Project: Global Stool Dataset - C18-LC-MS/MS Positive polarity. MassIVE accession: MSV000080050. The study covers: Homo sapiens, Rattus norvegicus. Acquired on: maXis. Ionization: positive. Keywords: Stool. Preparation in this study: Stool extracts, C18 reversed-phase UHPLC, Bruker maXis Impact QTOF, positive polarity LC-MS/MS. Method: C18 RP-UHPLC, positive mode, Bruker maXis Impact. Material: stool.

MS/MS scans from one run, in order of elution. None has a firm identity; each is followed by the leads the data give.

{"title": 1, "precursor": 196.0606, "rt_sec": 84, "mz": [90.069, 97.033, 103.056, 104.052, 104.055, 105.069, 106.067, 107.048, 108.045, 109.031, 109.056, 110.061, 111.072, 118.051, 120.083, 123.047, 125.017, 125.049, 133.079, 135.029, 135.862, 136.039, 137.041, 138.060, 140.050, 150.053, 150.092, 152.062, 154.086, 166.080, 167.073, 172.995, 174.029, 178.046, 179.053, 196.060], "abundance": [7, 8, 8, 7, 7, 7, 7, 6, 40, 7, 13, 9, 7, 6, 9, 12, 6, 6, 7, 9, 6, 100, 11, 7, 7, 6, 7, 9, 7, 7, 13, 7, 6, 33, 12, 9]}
[M+H]+ of C9H9NO4; best candidate, uncertain: N-Acetyl Mesalazine, CC(=O)Nc1ccc(O)c(C(=O)O)c1.
Peak assignments: 105.069: C8H9+; 107.048: C7H7O+; 108.045: C6H6NO+; 110.061: C6H8NO+; 136.039: C7H6NO2+; 196.060: C9H10NO4+ (precursor)
Chance of each structure for C9H9NO4 [M+H]+: N-Acetyl Mesalazine, CC(=O)Nc1ccc(O)c(C(=O)O)c1: 52%; 4-acetamidosalicylic acid, CC(=O)Nc1ccc(C(=O)O)c(O)c1: 4%; not listed: 44%

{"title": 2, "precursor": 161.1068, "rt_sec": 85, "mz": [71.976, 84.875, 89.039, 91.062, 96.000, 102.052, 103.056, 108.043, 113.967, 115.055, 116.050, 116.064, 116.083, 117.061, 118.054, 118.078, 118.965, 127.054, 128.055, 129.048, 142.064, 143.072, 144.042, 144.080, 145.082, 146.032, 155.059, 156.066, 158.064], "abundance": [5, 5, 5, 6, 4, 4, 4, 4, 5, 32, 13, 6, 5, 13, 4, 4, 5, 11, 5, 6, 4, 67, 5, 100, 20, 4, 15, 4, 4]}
Likely Tryptamine, NCCc1c[nH]c2ccccc12 (C10H12N2, [M+H]+). Class: Indoles and derivatives.
Peak assignments: 89.039: C7H5+; 115.055: C9H7+; 116.050: C8H6N+; 144.080: C10H10N+
Chance of each structure for C10H12N2 [M+H]+: Tryptamine, NCCc1c[nH]c2ccccc12: 78%; not listed: 22%

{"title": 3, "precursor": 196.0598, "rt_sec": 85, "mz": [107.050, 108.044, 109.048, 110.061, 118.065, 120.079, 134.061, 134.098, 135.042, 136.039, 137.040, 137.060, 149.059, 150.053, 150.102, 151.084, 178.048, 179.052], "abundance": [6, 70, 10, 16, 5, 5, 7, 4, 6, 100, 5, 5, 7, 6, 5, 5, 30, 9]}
Likely N-Acetyl Mesalazine, CC(=O)Nc1ccc(O)c(C(=O)O)c1 (C9H9NO4, [M+H]+).
Peak assignments: 107.050: C7H7O+; 108.044: C6H6NO+; 110.061: C6H8NO+; 118.065: C8H8N+; 134.061: C8H8NO+; 136.039: C7H6NO2+; 137.060: C8H9O2+; 150.053: C8H8NO2+; 178.048: C9H8NO3+
Chance of each structure for C9H9NO4 [M+H]+: N-Acetyl Mesalazine, CC(=O)Nc1ccc(O)c(C(=O)O)c1: 82%; not listed: 18%

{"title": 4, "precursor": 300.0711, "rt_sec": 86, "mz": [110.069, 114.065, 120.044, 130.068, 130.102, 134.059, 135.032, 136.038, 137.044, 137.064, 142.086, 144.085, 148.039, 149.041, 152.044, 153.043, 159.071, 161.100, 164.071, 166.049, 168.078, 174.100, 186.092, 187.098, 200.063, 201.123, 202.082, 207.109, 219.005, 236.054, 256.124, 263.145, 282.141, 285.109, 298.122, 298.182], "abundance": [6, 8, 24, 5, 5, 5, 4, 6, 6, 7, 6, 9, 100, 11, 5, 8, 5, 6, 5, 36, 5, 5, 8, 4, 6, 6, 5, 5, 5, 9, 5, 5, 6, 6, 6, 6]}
Ion C12H14NO8+, likely [M+H]+ of C12H13NO8; structure open.
Peak assignments: 120.044: C7H6NO+; 134.059: C8H8NO+; 136.038: C7H6NO2+; 137.044: C4H9O5+; 148.039: C8H6NO2+; 164.071: C9H10NO2+; 166.049: C8H8NO3+; 236.054: C11H10NO5+
Chance of each structure for C12H13NO8 [M+H]+: 2-(4,5-dimethoxy-2-nitrophenyl)butanedioic acid, COc1cc(C(CC(=O)O)C(=O)O)c([N+](=O)[O-])cc1OC: 39%; 2-[2-(carboxymethoxy)-2-(2-nitrophenyl)ethoxy]acetic acid, O=C(O)COCC(OCC(=O)O)c1ccccc1[N+](=O)[O-]: 9%; 2-acetyloxy-2-(4,5-dimethoxy-2-nitrophenyl)acetic acid, COc1cc(C(OC(C)=O)C(=O)O)c([N+](=O)[O-])cc1OC: 5%; COc1cc(COCC(=O)C(=O)O)c([N+](=O)[O-])cc1OC (in silico): 4%; not listed: 43%

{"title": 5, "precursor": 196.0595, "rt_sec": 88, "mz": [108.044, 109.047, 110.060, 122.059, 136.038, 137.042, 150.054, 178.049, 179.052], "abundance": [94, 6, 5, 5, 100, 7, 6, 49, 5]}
Likely N-Acetyl Mesalazine, CC(=O)Nc1ccc(O)c(C(=O)O)c1 (C9H9NO4, [M+H]+).
Peak assignments: 108.044: C6H6NO+; 110.060: C6H8NO+; 122.059: C7H8NO+; 136.038: C7H6NO2+; 150.054: C8H8NO2+; 178.049: C9H8NO3+
Chance of each structure for C9H9NO4 [M+H]+: N-Acetyl Mesalazine, CC(=O)Nc1ccc(O)c(C(=O)O)c1: 86%; not listed: 14%

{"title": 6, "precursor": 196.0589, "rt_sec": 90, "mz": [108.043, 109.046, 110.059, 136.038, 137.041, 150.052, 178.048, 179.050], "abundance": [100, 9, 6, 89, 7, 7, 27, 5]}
Likely N-Acetyl Mesalazine, CC(=O)Nc1ccc(O)c(C(=O)O)c1 (C9H9NO4, [M+H]+). Class: Benzene and substituted derivatives.
Peak assignments: 108.043: C6H6NO+; 110.059: C6H8NO+; 136.038: C7H6NO2+; 178.048: C9H8NO3+
Chance of each structure for C9H9NO4 [M+H]+: N-Acetyl Mesalazine, CC(=O)Nc1ccc(O)c(C(=O)O)c1: 86%; not listed: 14%

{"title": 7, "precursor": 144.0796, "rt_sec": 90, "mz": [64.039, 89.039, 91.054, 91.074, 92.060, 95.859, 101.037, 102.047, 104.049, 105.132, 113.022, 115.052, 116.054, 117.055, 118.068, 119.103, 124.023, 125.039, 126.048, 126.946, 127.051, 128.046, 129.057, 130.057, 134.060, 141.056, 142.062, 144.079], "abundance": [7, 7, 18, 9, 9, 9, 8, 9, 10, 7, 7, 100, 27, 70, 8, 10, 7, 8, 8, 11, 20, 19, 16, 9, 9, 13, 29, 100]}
Low-mass fragments fit 89.039 C7H5+.

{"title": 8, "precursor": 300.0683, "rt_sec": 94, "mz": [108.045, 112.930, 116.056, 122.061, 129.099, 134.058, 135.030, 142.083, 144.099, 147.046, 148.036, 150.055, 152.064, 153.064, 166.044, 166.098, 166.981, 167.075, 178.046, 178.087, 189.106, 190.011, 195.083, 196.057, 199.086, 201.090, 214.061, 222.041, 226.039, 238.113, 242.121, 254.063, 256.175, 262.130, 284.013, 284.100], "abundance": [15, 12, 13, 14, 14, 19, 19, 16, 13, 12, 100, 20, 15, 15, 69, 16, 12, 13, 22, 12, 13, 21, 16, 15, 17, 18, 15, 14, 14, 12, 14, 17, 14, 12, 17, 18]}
Ion formula probably C12H14NO8+. This scan alone may not settle the call. Much of the strong signal is not assigned to this ion.

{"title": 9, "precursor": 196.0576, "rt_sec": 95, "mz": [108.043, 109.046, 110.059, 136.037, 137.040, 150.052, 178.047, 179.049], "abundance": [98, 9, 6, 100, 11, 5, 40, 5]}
Formula candidates: C7H11NNaO4+ (81% of fragment height). Losses from the precursor: H2O to 178.047, C2H4O2 to 136.037.

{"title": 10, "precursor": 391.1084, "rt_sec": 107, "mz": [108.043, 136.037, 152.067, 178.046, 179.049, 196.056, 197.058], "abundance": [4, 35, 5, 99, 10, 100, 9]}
Possibly a dimer of the ion at 196.056. Formula candidates: C13H19N4O10+ (96% of fragment height).

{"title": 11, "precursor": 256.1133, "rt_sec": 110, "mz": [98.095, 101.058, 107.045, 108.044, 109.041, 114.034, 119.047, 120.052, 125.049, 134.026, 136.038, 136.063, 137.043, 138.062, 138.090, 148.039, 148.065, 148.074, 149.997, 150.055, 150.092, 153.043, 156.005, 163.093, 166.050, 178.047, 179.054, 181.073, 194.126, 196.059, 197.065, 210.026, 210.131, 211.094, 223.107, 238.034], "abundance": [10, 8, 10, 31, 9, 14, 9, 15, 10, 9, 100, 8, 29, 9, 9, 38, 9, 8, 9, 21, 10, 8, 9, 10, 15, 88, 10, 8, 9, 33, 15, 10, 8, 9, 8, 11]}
Low-mass fragments fit 150.092 C9H12NO+.

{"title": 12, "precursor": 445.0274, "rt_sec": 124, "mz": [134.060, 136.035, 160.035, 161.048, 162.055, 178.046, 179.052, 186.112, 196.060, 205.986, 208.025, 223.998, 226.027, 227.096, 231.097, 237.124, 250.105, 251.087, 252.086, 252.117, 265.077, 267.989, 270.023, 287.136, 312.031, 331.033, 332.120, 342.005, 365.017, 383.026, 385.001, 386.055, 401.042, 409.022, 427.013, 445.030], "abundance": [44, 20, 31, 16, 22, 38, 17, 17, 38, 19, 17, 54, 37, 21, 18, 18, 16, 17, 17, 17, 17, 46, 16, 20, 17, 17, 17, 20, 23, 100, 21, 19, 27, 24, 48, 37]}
Formula candidates: C16H12F2N2O9P+ (96% of fragment height). Top candidate: [M+H]+ of C16H11F2N2O9P. Under C16H12F2N2O9P+: assigned ions: 427.013 C16H10F2N2O8P+, 385.001 C14H8F2N2O7P+, 312.031 C13H8F2NO6+, 265.077 C13H11F2N2O2+, 227.096 C14H12FN2+, 178.046 C10H6F2N+.

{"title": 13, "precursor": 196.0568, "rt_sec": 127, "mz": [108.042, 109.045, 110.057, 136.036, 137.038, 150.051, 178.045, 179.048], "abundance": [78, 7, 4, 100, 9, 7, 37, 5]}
Losses from the precursor: H2O to 178.045, C2H4O2 to 136.036.

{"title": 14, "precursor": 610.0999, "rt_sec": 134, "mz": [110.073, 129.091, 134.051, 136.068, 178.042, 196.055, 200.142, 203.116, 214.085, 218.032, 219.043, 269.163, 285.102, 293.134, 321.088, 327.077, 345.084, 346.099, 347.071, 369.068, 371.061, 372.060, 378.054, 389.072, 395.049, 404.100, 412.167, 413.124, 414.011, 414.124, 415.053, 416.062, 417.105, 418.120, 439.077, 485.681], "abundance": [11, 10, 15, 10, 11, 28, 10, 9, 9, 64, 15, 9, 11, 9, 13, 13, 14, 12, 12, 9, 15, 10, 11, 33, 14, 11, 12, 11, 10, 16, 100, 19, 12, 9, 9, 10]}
Formula candidates: C29H24NO12S+ (96% of fragment height).

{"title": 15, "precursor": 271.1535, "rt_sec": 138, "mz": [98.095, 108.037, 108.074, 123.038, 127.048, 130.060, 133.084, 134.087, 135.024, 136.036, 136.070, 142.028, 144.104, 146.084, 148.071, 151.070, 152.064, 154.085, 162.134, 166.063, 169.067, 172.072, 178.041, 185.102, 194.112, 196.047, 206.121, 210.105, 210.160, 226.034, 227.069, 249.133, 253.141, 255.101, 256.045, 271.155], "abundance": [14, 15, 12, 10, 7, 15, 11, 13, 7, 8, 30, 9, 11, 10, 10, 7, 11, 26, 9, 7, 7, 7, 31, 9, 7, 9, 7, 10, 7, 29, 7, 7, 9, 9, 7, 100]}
Losses from the precursor: H2O to 253.141. Low-mass fragments fit 98.095 C6H12N+.

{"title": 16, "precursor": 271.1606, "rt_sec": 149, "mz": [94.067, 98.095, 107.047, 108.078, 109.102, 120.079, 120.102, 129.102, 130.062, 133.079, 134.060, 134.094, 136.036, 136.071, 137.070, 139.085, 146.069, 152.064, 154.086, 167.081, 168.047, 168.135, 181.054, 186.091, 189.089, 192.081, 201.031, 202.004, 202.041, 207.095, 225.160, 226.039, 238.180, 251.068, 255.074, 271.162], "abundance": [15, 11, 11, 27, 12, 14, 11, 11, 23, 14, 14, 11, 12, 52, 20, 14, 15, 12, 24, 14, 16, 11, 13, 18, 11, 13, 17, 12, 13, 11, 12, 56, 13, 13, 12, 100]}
Low-mass fragments fit 120.102 C5H14NO2+, 98.095 C6H12N+.
